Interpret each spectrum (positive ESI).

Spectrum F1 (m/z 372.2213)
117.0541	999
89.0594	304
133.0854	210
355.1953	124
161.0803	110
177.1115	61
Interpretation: Likely COC(=O)COCCOCCOCCOCCOCCOCCO (C15H30O9, [M+NH4]+). tR 243 s.
Peak formulas, by exact mass: 89.0594 C4H9O2+ (piece *CCOCCO); 117.0541 C5H9O3+; 133.0854 C6H13O3+ (piece *CCOCCOCCO); 161.0803 C7H13O4+; 177.1115 C8H17O4+ (piece *CCOCCOCCOCCO); 355.1953 C15H31O9+
Ranked candidates for C15H30O9 [M+NH4]+: COC(=O)COCCOCCOCCOCCOCCOCCO (0.73); O=C(O)CCOCCOCCOCCOCCOCCOCCO (0.05); not listed (0.22)

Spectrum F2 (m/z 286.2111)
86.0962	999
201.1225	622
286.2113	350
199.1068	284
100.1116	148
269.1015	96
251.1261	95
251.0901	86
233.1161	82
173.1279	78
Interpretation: Likely formula C14H27N3O3 ([M+H]+, ion C14H28N3O3+). tR 235 s.
Peak formulas, by exact mass: 86.0962 C5H12N+; 100.1116 C6H14N+; 173.1279 C8H17N2O2+; 199.1068 C9H15N2O3+; 201.1225 C9H17N2O3+; 286.2113 C14H28N3O3+ precursor

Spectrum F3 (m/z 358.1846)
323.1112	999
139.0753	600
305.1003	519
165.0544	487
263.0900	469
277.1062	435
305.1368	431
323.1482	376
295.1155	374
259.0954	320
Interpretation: Likely formula C17H24O7 ([M+NH4]+, ion C17H28NO7+). tR 243 s.
Peak formulas, by exact mass: 139.0753 C8H11O2+; 165.0544 C9H9O3+; 259.0954 C15H15O4+; 263.0900 C14H15O5+; 277.1062 C15H17O5+; 295.1155 C15H19O6+; 305.1368 C17H21O5+; 323.1482 C17H23O6+

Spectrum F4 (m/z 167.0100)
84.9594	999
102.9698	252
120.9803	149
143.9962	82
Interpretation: Reads as calcium adduct ion (CaC3H8N2O2Na+). tR 269 s.

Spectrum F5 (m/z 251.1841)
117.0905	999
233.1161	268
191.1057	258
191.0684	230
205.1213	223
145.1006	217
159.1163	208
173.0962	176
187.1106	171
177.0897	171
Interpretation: Likely formula C12H26O5 ([M+H]+, ion C12H27O5+). Some main peaks are unassigned, so the spectrum may be mixed. tR 267 s.

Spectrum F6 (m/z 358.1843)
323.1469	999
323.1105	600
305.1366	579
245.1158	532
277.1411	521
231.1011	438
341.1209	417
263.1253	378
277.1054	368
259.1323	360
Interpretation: Likely formula C17H24O7 ([M+NH4]+, ion C17H28NO7+). tR 296 s.
Peak formulas, by exact mass: 231.1011 C14H15O3+; 245.1158 C15H17O3+; 259.1323 C16H19O3+; 277.1054 C15H17O5+; 305.1366 C17H21O5+; 323.1469 C17H23O6+

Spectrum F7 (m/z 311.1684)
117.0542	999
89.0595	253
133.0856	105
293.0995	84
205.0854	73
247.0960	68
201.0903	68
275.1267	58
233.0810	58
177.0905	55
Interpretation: [M+H]+ of C13H26O8; a weak lead is COC(=O)COCCOCCOCCOCCOCCO or something close to it. tR 223 s.
Peak formulas, by exact mass: 89.0595 C4H9O2+; 117.0542 C5H9O3+; 133.0856 C6H13O3+; 177.0905 C11H13O2+
Ranked candidates for C13H26O8 [M+H]+: COC(=O)COCCOCCOCCOCCOCCO (0.20); not listed (0.80)

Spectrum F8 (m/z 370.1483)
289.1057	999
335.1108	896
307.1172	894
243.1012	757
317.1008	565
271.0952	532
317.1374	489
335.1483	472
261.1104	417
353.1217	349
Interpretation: Likely formula C17H20O8 ([M+NH4]+, ion C17H24NO8+). tR 256 s.
Peak formulas, by exact mass: 243.1012 C15H15O3+; 261.1104 C15H17O4+; 271.0952 C16H15O4+; 289.1057 C16H17O5+; 307.1172 C16H19O6+; 317.1008 C17H17O6+; 335.1108 C17H19O7+; 353.1217 C17H21O8+

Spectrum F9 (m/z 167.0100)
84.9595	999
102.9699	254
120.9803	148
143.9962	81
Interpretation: Reads as calcium adduct ion (CaC3H8N2O2Na+). tR 247 s.

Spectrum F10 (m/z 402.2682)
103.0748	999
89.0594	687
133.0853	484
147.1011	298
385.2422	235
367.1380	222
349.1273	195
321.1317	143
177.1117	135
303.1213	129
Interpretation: [M+NH4]+ of C17H36O9; a weak lead is COCCOCCOCCOCCOCCOCCOCCOCCO or something close to it. tR 252 s.
Peak formulas, by exact mass: 89.0594 C4H9O2+; 103.0748 C5H11O2+; 133.0853 C6H13O3+; 147.1011 C7H15O3+; 177.1117 C8H17O4+; 385.2422 C17H37O9+
Ranked candidates for C17H36O9 [M+NH4]+: COCCOCCOCCOCCOCCOCCOCCOCCO (0.35); not listed (0.65)

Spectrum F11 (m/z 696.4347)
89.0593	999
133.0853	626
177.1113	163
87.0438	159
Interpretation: Likely HO-PEG15-OH, OCCOCCOCCOCCOCCOCCOCCOCCOCCOCCOCCOCCOCCOCCOCCO (C30H62O16, [M+NH4]+). tR 290 s.
Peak formulas, by exact mass: 87.0438 C4H7O2+; 89.0593 C4H9O2+ (piece *CCOCCO); 133.0853 C6H13O3+ (piece *CCOCCOCCO); 177.1113 C8H17O4+ (piece *CCOCCOCCOCCO)
Ranked candidates for C30H62O16 [M+NH4]+: HO-PEG15-OH, OCCOCCOCCOCCOCCOCCOCCOCCOCCOCCOCCOCCOCCOCCOCCO (0.89); not listed (0.11)

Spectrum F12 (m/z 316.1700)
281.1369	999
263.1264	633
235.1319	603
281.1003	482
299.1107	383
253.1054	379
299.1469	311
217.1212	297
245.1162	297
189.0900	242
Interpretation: Not annotated. tR 277 s.

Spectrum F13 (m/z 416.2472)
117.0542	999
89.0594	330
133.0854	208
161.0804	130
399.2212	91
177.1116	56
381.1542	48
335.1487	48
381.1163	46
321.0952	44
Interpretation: [M+NH4]+ of C17H34O10; a weak lead is COC(=O)COCCOCCOCCOCCOCCOCCOCCO or something close to it. Class: Carboxylic acids and derivatives. tR 260 s.
Peak formulas, by exact mass: 89.0594 C4H9O2+; 117.0542 C5H9O3+; 133.0854 C6H13O3+; 161.0804 C7H13O4+; 177.1116 C8H17O4+; 399.2212 C17H35O10+
Ranked candidates for C17H34O10 [M+NH4]+: COC(=O)COCCOCCOCCOCCOCCOCCOCCO (0.38); not listed (0.62)

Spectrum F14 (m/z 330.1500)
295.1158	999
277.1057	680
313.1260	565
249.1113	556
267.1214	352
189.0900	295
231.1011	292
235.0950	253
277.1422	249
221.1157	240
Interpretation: Unassigned. tR 235 s.

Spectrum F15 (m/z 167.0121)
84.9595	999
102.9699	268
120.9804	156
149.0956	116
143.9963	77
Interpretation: Reads as inorganic or metal-containing ion. tR 258 s.

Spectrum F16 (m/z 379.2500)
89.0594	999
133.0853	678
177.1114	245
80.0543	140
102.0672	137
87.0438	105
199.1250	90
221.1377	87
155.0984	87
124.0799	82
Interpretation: Small ions: 133.0853 C6H13O3+, 89.0594 C4H9O2+, 87.0438 C4H7O2+. Ranked ion formulas (unconfirmed): C19H39O5S+ (score 0.33, explains 61%). tR 298 s.

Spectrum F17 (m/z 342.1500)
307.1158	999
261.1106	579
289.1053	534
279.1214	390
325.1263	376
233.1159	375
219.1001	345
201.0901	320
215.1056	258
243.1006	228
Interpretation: Reads as calcium adduct ion (CaC16H29NO2Cl+). tR 283 s.

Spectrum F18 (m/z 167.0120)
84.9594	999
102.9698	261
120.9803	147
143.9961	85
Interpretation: Reads as inorganic or metal-containing ion. tR 294 s.

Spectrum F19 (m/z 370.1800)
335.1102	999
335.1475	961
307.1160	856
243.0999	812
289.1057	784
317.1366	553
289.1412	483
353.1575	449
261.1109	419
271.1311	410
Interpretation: Reads as calcium adduct ion (CaC13H34N2O5S+). tR 281 s.

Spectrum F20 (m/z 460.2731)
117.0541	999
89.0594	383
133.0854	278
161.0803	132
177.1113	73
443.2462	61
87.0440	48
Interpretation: Likely COC(=O)COCCOCCOCCOCCOCCOCCOCCOCCO (C19H38O11, [M+NH4]+). tR 269 s.
Peak formulas, by exact mass: 87.0440 C4H7O2+; 89.0594 C4H9O2+ (piece *CCOCCO); 117.0541 C5H9O3+; 133.0854 C6H13O3+ (piece *CCOCCOCCO); 161.0803 C7H13O4+; 177.1113 C8H17O4+ (piece *CCOCCOCCOCCO); 443.2462 C19H39O11+
Ranked candidates for C19H38O11 [M+NH4]+: COC(=O)COCCOCCOCCOCCOCCOCCOCCOCCO (0.74); O=C(O)CCOCCOCCOCCOCCOCCOCCOCCOCCO (0.05); not listed (0.21)

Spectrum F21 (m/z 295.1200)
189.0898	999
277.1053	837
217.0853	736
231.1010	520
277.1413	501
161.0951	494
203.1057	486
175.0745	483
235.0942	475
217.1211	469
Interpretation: No annotation. tR 278 s.

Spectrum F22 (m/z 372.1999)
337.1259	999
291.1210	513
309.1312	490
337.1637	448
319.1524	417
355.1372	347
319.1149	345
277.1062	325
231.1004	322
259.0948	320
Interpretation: Likely formula C18H26O7 ([M+NH4]+, ion C18H30NO7+). tR 286 s.

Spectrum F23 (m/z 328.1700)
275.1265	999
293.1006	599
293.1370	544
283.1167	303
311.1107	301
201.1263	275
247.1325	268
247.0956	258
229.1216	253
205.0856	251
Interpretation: Not annotated. tR 240 s.

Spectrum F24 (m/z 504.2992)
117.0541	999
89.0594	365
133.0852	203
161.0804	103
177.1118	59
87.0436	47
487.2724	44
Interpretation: Likely COC(=O)COCCOCCOCCOCCOCCOCCOCCOCCOCCO (C21H42O12, [M+NH4]+). Class: Carboxylic acids and derivatives. tR 283 s.
Peak formulas, by exact mass: 87.0436 C4H7O2+; 89.0594 C4H9O2+ (piece *CCOCCO); 117.0541 C5H9O3+; 133.0852 C6H13O3+ (piece *CCOCCOCCO); 161.0804 C7H13O4+; 177.1118 C8H17O4+ (piece *CCOCCOCCOCCO); 487.2724 C21H43O12+
Ranked candidates for C21H42O12 [M+NH4]+: COC(=O)COCCOCCOCCOCCOCCOCCOCCOCCOCCO (0.79); not listed (0.21)

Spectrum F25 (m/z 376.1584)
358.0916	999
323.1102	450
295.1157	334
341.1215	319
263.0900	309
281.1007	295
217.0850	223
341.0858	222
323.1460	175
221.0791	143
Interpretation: Tentative composition C16H26NO9+. tR 245 s.
Peak formulas, by exact mass: 217.0850 C13H13O3+; 263.0900 C14H15O5+; 281.1007 C14H17O6+; 295.1157 C15H19O6+; 323.1102 C16H19O7+; 341.1215 C16H21O8+

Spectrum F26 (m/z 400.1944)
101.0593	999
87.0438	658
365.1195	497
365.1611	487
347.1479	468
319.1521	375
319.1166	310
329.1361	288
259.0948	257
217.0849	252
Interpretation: Likely formula C19H26O8 ([M+NH4]+, ion C19H30NO8+). This scan alone may not settle the call. tR 289 s.
Peak formulas, by exact mass: 87.0438 C4H7O2+; 101.0593 C5H9O2+; 217.0849 C13H13O3+; 319.1166 C17H19O6+; 319.1521 C18H23O5+; 329.1361 C19H21O5+; 347.1479 C19H23O6+

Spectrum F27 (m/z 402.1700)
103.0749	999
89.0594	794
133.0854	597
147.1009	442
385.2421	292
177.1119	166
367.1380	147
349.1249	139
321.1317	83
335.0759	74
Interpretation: Small ions: 147.1009 C7H15O3+, 133.0854 C6H13O3+, 103.0749 C5H11O2+, 89.0594 C4H9O2+. tR 251 s.

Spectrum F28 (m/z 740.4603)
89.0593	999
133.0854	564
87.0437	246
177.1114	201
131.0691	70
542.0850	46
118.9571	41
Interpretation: Likely HO-PEG16-OH, OCCOCCOCCOCCOCCOCCOCCOCCOCCOCCOCCOCCOCCOCCOCCOCCO (C32H66O17, [M+NH4]+). Class: Organooxygen compounds. tR 298 s.
Peak formulas, by exact mass: 87.0437 C4H7O2+; 89.0593 C4H9O2+ (piece *CCOCCO); 131.0691 C6H11O3+; 133.0854 C6H13O3+ (piece *CCOCCOCCO); 177.1114 C8H17O4+ (piece *CCOCCOCCOCCO)
Ranked candidates for C32H66O17 [M+NH4]+: HO-PEG16-OH, OCCOCCOCCOCCOCCOCCOCCOCCOCCOCCOCCOCCOCCOCCOCCOCCO (0.82); not listed (0.18)

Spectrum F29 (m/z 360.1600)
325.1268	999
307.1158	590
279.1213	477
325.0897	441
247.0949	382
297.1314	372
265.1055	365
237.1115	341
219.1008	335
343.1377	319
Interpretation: Unknown. tR 237 s.

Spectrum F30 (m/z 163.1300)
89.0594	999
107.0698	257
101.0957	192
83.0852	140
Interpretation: Small ions: 89.0594 C4H9O2+. tR 287 s.

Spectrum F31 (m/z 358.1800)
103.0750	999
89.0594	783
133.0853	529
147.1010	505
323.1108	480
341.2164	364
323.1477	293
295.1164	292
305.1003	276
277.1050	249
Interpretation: Small ions: 147.1010 C7H15O3+, 133.0853 C6H13O3+, 103.0750 C5H11O2+, 89.0594 C4H9O2+. tR 231 s.

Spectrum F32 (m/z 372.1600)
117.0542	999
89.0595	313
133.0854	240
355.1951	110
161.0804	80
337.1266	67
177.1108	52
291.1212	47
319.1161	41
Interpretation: Small ions: 161.0804 C7H13O4+, 133.0854 C6H13O3+, 117.0542 C5H9O3+, 89.0595 C4H9O2+. tR 240 s.

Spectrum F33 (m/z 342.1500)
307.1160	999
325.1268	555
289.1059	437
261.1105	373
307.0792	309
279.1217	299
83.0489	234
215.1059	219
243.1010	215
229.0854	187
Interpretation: Reads as calcium adduct ion (CaC16H29NO2Cl+). tR 244 s.

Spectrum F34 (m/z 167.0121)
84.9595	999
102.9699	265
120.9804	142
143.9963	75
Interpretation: Reads as inorganic or metal-containing ion. tR 236 s.

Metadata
Source given for the study: environmental samples
Acquired on: Q Exactive
Setting: Amazon rain-forest soil
Extract: solid phase extraction (PPL), methanol
Material: soil dissolved organic matter
Method: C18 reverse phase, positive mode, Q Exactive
Data set: Soil DOM
